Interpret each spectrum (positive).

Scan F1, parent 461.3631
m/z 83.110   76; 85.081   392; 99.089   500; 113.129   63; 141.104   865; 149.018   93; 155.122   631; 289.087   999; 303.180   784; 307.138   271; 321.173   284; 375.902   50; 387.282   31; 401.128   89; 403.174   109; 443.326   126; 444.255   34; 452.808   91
Tentative composition C29H49O4+. Another ion of the same compound would help confirm this. Some main peaks are unassigned, so the spectrum may be mixed. RT 1907 s.

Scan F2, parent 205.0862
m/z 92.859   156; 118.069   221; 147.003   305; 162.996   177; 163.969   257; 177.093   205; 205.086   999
Tentative composition C12H13O3+. This scan alone may not settle the call. RT 1911 s.

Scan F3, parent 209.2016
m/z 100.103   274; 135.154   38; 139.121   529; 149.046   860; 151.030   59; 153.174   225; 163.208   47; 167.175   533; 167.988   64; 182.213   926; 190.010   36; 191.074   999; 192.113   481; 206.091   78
Tentative composition C13H25N2+. This scan alone may not settle the call. RT 1928 s.

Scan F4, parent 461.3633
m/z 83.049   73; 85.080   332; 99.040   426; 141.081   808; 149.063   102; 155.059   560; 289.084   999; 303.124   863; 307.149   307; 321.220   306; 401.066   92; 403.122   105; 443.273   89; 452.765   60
Tentative composition C29H49O4+. Another ion of the same compound would help confirm this. Some main peaks are unassigned, so the spectrum may be mixed. RT 1930 s.

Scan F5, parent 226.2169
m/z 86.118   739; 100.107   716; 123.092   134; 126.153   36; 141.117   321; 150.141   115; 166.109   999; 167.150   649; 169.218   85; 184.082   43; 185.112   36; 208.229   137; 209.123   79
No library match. No confident formula. RT 1935 s.

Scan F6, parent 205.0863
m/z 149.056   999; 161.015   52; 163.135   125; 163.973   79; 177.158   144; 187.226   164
Tentative composition C12H13O3+. This scan alone may not settle the call. Some main peaks are unassigned, so the spectrum may be mixed. RT 1935 s.

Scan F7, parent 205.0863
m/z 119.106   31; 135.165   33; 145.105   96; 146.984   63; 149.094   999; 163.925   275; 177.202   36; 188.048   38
The ion is C12H13O3+. This scan alone may not settle the call. Some main peaks are unassigned, so the spectrum may be mixed. RT 1958 s.

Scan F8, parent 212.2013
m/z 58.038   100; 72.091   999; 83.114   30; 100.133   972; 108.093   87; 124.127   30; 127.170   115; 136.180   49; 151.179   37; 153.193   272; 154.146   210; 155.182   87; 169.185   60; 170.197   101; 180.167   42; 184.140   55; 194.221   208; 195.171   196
Tentative composition C13H26NO+. RT 1971 s.

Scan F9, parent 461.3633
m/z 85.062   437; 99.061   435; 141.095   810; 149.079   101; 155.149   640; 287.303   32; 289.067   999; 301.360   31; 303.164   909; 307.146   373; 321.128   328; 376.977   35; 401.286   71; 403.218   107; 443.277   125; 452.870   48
Tentative composition C29H49O4+. This scan alone may not settle the call. Some main peaks are unassigned, so the spectrum may be mixed. RT 1975 s.

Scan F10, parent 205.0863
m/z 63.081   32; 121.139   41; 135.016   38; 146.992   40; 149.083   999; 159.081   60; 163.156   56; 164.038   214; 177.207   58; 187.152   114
Tentative composition C12H13O3+. This scan alone may not settle the call. Some main peaks are unassigned, so the spectrum may be mixed. RT 2003 s.

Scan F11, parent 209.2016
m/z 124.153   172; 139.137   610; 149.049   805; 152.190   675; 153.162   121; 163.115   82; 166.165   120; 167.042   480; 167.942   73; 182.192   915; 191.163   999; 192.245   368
Tentative composition C13H25N2+. This scan alone may not settle the call. RT 2007 s.

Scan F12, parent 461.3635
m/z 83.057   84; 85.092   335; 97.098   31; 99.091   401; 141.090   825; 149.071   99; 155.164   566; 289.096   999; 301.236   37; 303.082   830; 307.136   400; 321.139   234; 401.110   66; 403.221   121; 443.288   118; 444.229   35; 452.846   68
Tentative composition C29H49O4+. Another ion of the same compound would help confirm this. Some main peaks are unassigned, so the spectrum may be mixed. RT 2009 s.

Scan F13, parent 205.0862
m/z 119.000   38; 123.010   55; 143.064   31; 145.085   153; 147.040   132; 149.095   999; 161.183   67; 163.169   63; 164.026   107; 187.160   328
Tentative composition C12H13O3+. This scan alone may not settle the call. RT 2025 s.

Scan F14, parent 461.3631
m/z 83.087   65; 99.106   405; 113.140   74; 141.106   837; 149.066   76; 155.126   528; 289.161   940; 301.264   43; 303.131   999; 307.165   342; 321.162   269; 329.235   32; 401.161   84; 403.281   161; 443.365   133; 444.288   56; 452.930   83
Tentative composition C29H49O4+. Another ion of the same compound would help confirm this. Some main peaks are unassigned, so the spectrum may be mixed. RT 2031 s.

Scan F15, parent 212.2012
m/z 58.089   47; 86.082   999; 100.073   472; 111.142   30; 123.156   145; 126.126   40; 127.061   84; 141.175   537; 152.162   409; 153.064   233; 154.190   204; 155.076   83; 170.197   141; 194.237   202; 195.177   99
Tentative composition C13H26NO+. Some main peaks are unassigned, so the spectrum may be mixed. RT 2038 s.

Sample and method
MS platform: LTQ Velos ETD
Run type: pooled QC
Method: LC-MS/MS lipidomics, positive mode
Dataset: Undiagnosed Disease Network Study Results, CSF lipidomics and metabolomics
